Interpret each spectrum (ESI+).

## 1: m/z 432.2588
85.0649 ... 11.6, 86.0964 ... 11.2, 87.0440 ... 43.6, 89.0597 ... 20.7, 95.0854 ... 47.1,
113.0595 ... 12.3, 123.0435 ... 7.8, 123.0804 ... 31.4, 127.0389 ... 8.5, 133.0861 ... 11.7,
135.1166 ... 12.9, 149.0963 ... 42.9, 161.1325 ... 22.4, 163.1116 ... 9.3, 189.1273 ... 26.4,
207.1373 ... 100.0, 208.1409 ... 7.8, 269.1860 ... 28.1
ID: Ion C21H38NO8+, likely [M+NH4]+ of C21H34O8; structure open. This scan alone may not settle the call. Retention 153 s.
Annotated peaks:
207.1373 C13H19O2+
189.1273 C13H17O+
163.1116 C11H15O+
161.1325 C12H17+
149.0963 C10H13O+
135.1166 C10H15+
133.0861 C6H13O3+
127.0389 C6H7O3+
123.0804 C8H11O+
123.0435 C7H7O2+
113.0595 C6H9O2+
95.0854 C7H11+
89.0597 C4H9O2+
87.0440 C4H7O2+
85.0649 C5H9O+

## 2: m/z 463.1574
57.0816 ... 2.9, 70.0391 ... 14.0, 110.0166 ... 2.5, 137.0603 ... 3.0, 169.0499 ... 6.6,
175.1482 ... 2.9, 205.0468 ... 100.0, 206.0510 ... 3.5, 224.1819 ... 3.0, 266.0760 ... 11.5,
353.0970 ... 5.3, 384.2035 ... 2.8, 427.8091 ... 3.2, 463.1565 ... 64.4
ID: [M+Na]+ of C21H28O10; a weak lead is COc1cc(C(O)C(CO)Oc2c(OC)cc(C(O)C(O)CO)cc2OC)ccc1O or something close to it. Retention 154 s.
Possible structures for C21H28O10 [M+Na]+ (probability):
COc1cc(C(O)C(CO)Oc2c(OC)cc(C(O)C(O)CO)cc2OC)ccc1O 0.34
other 0.66
Annotated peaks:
463.1565 C21H28NaO10+ precursor
266.0760 C11H15NaO6+•
205.0468 C9H10NaO4+
169.0499 C8H9O4+

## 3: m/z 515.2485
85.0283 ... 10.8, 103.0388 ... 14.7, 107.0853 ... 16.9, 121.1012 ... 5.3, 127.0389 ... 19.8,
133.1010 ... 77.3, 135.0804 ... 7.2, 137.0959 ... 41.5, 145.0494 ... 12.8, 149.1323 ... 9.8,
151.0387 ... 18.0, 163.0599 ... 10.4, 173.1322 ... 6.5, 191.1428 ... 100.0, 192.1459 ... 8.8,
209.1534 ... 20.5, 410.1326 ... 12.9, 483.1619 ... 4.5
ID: Ion C25H39O11+, likely [M+H]+ of C25H38O11; structure open. Retention 225 s.
Possible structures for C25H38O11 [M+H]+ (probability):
CC1=CC(=O)CC(C)(C)C1C=CC(C)OC1OC(COC(=O)CC(C)(O)CC(=O)O)C(O)C(O)C1O (in silico) 0.09
CC1=CC(=O)CC(C)(C)C1C=CC(C)OC1OC(CO)C(O)C(OC(=O)CC(C)(O)CC(=O)O)C1O (in silico) 0.07
other 0.84
Annotated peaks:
209.1534 C13H21O2+
191.1428 C13H19O+
173.1322 C13H17+
163.0599 C6H11O5+
151.0387 C8H7O3+
149.1323 C11H17+
145.0494 C6H9O4+
137.0959 C9H13O+
135.0804 C9H11O+
133.1010 C10H13+
127.0389 C6H7O3+
121.1012 C9H13+
107.0853 C8H11+
103.0388 C4H7O3+
85.0283 C4H5O2+

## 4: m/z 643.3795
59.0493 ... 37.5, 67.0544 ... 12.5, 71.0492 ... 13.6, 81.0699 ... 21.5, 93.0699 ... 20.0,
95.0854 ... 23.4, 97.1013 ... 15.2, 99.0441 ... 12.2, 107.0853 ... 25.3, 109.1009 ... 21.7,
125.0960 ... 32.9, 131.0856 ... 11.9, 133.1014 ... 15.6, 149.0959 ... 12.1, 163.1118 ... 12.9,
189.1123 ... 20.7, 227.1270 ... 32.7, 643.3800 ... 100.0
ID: Low-mass fragments fit 163.1118 C11H15O+, 149.0959 C10H13O+, 133.1014 C10H13+, 131.0856 C10H11+, 125.0960 C8H13O+, 109.1009 C8H13+, 107.0853 C8H11+, 99.0441 C5H7O2+, 97.1013 C7H13+, 95.0854 C7H11+, 93.0699 C7H9+, 81.0699 C6H9+, 71.0492 C4H7O+, 67.0544 C5H7+, 59.0493 C3H7O+. Formula candidates: C32H55N2O11+ 0.36; C30H60O12P+ 0.14. Retention 361 s.

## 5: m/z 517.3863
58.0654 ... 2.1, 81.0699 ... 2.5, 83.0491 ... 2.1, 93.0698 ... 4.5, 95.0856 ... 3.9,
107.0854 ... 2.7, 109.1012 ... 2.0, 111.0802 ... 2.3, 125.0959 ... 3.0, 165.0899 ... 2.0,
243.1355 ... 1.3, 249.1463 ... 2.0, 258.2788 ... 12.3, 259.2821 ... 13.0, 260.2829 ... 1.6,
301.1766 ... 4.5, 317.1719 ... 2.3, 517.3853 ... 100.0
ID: Low-mass fragments fit 125.0959 C8H13O+, 111.0802 C7H11O+, 109.1012 C8H13+, 107.0854 C8H11+, 95.0856 C7H11+, 93.0698 C7H9+, 83.0491 C5H7O+, 81.0699 C6H9+, 58.0654 C3H8N+. Retention 376 s.

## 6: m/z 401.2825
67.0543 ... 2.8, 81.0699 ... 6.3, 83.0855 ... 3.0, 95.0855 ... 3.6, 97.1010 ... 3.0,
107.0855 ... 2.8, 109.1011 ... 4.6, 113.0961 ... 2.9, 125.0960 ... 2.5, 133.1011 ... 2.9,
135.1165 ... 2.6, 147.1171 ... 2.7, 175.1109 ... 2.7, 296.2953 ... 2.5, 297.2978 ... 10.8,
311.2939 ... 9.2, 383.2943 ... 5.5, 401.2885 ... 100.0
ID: Low-mass fragments fit 147.1171 C11H15+, 135.1165 C10H15+, 133.1011 C10H13+, 125.0960 C8H13O+, 113.0961 C7H13O+, 109.1011 C8H13+, 107.0855 C8H11+, 97.1010 C7H13+, 95.0855 C7H11+, 83.0855 C6H11+, 81.0699 C6H9+, 67.0543 C5H7+. Retention 392 s.

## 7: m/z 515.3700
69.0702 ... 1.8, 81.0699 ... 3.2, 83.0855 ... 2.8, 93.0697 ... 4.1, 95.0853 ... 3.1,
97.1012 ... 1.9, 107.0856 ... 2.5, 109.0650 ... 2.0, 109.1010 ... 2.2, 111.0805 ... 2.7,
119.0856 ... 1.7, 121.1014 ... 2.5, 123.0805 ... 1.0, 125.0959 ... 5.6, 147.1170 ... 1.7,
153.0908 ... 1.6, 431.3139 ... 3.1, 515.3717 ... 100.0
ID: Low-mass fragments fit 147.1170 C11H15+, 125.0959 C8H13O+, 123.0805 C8H11O+, 121.1014 C9H13+, 119.0856 C9H11+, 111.0805 C7H11O+, 109.1010 C8H13+, 109.0650 C7H9O+, 107.0856 C8H11+, 97.1012 C7H13+, 95.0853 C7H11+, 93.0697 C7H9+, 83.0855 C6H11+, 81.0699 C6H9+, 69.0702 C5H9+. Formula candidates: C30H52NaO5+ 0.15. Retention 393 s.

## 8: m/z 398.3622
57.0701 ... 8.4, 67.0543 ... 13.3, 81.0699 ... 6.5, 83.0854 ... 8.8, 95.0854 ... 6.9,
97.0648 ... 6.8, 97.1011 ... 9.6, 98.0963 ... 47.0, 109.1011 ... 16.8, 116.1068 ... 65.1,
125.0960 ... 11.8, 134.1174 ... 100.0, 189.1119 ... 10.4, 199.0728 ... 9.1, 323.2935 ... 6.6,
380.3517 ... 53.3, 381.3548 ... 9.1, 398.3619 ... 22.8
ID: Tentatively the lipid FA 18:1 amide of diisopropanolamine (C24H47NO3, [M+H]+). Retention 480 s.
Annotated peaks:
398.3619 C24H48NO3+ precursor
380.3517 C24H46NO2+ (H2O lost)
323.2935 C21H39O2+ (C3H9NO lost)
134.1174 C6H16NO2+
125.0960 C8H13O+
116.1068 C6H14NO+
109.1011 C8H13+
98.0963 C6H12N+
97.1011 C7H13+
97.0648 C6H9O+
95.0854 C7H11+
83.0854 C6H11+
81.0699 C6H9+
67.0543 C5H7+
57.0701 C4H9+

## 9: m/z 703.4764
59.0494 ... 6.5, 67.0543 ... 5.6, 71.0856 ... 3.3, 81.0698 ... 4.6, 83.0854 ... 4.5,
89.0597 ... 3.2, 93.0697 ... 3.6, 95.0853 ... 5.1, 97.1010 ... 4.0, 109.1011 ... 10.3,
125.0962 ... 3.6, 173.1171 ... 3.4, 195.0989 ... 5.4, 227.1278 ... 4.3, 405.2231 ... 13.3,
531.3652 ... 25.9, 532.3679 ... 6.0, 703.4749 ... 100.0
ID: Low-mass fragments fit 173.1171 C9H17O3+, 125.0962 C8H13O+, 109.1011 C8H13+, 97.1010 C7H13+, 95.0853 C7H11+, 93.0697 C7H9+, 89.0597 C4H9O2+, 83.0854 C6H11+, 81.0698 C6H9+, 71.0856 C5H11+, 67.0543 C5H7+, 59.0494 C3H7O+. Retention 525 s.

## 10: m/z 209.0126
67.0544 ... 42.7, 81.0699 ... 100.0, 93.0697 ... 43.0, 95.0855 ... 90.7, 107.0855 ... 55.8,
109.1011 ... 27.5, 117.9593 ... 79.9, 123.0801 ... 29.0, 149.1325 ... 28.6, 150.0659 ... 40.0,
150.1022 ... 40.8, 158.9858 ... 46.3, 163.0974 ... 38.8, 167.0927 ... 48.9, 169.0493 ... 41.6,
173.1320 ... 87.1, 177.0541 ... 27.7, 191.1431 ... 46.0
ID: Low-mass fragments fit 67.0544 C5H7+. Retention 585 s.

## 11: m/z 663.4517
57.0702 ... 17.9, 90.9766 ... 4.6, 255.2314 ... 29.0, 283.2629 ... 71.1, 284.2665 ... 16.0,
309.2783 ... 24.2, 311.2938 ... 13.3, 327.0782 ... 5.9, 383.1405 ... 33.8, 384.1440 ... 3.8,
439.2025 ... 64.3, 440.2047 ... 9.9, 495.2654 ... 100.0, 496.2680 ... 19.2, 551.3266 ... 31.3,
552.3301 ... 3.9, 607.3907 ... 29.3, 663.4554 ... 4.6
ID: [M+H]+ of C42H63O4P; a weak lead is Tris(2,4-di-tert-butylphenyl)phosphate, CC(C)(C)c1ccc(OP(=O)(Oc2ccc(C(C)(C)C)cc2C(C)(C)C)Oc2ccc(C(C)(C)C)cc2C(C)(C)C)c(C(C)(C)C)c1 or something close to it. Retention 705 s.
Possible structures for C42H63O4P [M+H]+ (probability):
Tris(2,4-di-tert-butylphenyl)phosphate, CC(C)(C)c1ccc(OP(=O)(Oc2ccc(C(C)(C)C)cc2C(C)(C)C)Oc2ccc(C(C)(C)C)cc2C(C)(C)C)c(C(C)(C)C)c1 0.20
tris(3,5-ditert-butylphenyl) phosphate, CC(C)(C)c1cc(OP(=O)(Oc2cc(C(C)(C)C)cc(C(C)(C)C)c2)Oc2cc(C(C)(C)C)cc(C(C)(C)C)c2)cc(C(C)(C)C)c1 0.04
other 0.76
Annotated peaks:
663.4554 C42H64O4P+ precursor
607.3907 C38H56O4P+ (C4H8 lost)
551.3266 C34H48O4P+
495.2654 C30H40O4P+
439.2025 C26H32O4P+
383.1405 C22H24O4P+
327.0782 C18H16O4P+
57.0702 C4H9+

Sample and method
Source given for the study: built environment
Mass spectrometer: Q Exactive
Setting: research building
Surface location: building_door_handle
Method: C18 positive ESI Q Exactive Plus
Material: metal surface swab
Extract: 50% ethanol
Project: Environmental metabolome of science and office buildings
